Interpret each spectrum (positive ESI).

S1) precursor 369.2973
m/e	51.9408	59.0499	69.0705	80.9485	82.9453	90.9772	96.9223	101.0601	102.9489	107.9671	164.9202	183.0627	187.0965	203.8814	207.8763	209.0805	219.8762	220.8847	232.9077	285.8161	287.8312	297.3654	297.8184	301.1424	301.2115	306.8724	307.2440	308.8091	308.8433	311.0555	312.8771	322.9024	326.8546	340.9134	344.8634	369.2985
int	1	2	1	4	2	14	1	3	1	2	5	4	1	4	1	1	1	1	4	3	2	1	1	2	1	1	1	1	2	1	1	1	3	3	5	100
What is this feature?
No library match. Formula: undetermined. Small ions: 101.0601 C5H9O2+, 69.0705 C5H9+. RT 77.0 min.

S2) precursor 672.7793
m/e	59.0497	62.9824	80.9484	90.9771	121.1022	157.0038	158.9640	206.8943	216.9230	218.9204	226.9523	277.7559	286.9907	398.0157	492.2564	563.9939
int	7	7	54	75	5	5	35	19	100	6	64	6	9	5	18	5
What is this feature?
Reads as inorganic or metal-containing ion. (p = 0.80). RT 75.6 min.

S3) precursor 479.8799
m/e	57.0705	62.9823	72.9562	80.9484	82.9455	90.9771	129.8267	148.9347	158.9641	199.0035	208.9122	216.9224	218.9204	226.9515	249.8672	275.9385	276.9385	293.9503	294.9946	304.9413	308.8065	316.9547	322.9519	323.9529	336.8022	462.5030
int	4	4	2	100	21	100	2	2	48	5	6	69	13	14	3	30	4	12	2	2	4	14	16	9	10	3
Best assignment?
Reads as inorganic or metal-containing ion. (p = 0.65). RT 76.0 min.

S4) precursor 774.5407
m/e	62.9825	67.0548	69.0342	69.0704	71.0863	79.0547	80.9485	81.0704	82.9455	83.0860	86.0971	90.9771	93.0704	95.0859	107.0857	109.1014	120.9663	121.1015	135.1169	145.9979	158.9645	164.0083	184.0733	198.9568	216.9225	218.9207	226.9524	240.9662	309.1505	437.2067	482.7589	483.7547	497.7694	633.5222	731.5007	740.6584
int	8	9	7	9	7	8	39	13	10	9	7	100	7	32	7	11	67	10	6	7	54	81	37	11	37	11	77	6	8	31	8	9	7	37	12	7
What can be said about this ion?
Best ion formula, uncertain: C43H78NNaO7P+. Some main peaks are unassigned, so the spectrum may be mixed. RT 78.1 min.

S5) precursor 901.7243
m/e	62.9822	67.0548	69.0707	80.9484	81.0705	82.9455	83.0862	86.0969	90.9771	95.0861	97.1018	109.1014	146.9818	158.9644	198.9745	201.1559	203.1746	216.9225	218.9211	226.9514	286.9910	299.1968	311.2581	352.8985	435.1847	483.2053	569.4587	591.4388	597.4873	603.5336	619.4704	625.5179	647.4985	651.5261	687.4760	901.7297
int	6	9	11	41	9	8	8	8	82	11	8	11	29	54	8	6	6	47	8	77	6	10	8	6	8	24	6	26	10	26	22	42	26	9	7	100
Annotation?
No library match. Formula: undetermined. Small ions: 109.1014 C8H13+, 97.1018 C7H13+, 95.0861 C7H11+, 86.0969 C5H12N+, 83.0862 C6H11+, 81.0705 C6H9+, 67.0548 C5H7+. RT 74.8 min.

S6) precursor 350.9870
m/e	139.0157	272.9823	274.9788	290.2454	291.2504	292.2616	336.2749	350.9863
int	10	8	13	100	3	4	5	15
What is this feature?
Best ion formula, uncertain: C9H18Cl3NaO4P+. What was isolated is the M+2 isotope of that ion. RT 77.3 min.

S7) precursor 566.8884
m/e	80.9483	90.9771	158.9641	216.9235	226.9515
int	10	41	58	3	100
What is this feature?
Reads as inorganic or metal-containing ion. (p = 0.80). RT 79.0 min.

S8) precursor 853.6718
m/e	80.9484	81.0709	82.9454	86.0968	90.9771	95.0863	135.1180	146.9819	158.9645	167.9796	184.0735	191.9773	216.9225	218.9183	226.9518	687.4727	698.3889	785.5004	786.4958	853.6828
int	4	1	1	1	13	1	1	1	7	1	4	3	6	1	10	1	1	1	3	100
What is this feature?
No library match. Formula: undetermined. Small ions: 95.0863 C7H11+, 86.0968 C5H12N+. RT 74.0 min.

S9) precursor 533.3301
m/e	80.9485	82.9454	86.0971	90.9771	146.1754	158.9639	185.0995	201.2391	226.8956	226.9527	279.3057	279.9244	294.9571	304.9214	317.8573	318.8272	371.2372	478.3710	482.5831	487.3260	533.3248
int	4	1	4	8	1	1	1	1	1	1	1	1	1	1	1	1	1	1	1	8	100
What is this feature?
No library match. Formula: undetermined. Neutral losses: CH2O2 to 487.3260. Small ions: 86.0971 C5H12N+. Possible markers: 86.0971 (leucine or isoleucine immonium). RT 74.4 min.

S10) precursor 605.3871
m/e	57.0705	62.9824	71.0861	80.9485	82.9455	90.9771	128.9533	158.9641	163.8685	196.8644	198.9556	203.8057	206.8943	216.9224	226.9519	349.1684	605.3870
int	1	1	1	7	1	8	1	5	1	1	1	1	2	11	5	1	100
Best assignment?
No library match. Formula: undetermined. Small ions: 71.0861 C5H11+, 57.0705 C4H9+. RT 74.3 min.

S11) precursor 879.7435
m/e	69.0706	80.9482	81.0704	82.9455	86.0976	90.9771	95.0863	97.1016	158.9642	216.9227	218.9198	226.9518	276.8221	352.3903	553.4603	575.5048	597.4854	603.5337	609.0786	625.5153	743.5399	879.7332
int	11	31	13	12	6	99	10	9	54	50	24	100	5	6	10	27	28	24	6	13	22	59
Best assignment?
The ion is C55H100NaO6+. Some main peaks are unassigned, so the spectrum may be mixed. RT 75.7 min.

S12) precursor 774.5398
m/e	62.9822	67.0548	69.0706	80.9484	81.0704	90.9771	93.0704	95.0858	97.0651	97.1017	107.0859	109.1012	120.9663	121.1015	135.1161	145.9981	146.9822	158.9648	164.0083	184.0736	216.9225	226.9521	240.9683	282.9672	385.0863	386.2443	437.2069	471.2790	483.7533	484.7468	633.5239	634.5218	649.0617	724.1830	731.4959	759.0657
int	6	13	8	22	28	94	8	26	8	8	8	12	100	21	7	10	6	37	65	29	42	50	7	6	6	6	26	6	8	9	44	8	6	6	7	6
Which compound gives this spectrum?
Best ion formula, uncertain: C43H78NNaO7P+. Some main peaks are unassigned, so the spectrum may be mixed. RT 77.3 min.

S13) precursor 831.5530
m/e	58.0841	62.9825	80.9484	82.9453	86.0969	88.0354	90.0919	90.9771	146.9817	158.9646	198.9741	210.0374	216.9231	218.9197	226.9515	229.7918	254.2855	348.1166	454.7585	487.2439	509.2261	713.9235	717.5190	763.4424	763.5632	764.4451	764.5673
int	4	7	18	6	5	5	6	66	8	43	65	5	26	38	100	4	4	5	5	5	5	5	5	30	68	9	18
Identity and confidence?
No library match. Formula: undetermined. Small ions: 90.0919 C4H12NO+, 86.0969 C5H12N+. RT 79.0 min.

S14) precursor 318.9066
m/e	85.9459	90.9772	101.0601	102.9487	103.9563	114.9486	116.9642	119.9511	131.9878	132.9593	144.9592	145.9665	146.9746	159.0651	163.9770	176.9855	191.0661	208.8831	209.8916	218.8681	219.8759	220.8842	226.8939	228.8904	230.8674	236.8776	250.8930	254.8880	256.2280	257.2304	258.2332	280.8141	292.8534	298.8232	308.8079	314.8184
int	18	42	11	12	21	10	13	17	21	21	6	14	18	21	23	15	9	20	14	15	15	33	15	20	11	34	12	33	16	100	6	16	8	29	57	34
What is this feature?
Reads as inorganic or metal-containing ion. (p = 0.80). RT 74.6 min.

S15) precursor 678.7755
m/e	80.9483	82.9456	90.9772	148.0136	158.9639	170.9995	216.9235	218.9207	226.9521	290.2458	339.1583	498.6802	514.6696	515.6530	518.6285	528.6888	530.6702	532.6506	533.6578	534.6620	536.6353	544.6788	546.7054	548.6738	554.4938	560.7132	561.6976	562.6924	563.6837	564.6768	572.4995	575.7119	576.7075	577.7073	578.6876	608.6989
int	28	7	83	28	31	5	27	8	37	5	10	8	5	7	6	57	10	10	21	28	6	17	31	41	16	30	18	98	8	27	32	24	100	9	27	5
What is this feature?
Reads as inorganic or metal-containing ion. (p = 0.80). RT 74.8 min.

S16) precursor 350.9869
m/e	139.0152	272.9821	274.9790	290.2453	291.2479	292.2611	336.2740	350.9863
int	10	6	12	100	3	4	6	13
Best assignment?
Best ion formula, uncertain: C9H18Cl3NaO4P+. What was isolated is the M+2 isotope of that ion. RT 78.0 min.

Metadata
Sample origin: Bathymodiolus puteoserpentis
Mass spectrometer: Q Exactive
Study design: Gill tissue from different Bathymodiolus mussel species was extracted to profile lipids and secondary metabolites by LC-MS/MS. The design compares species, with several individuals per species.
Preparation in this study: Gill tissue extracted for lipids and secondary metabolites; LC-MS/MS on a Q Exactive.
Material: gill tissue
Study: Bathymodiolus comp
Tags: metabolomics
MassIVE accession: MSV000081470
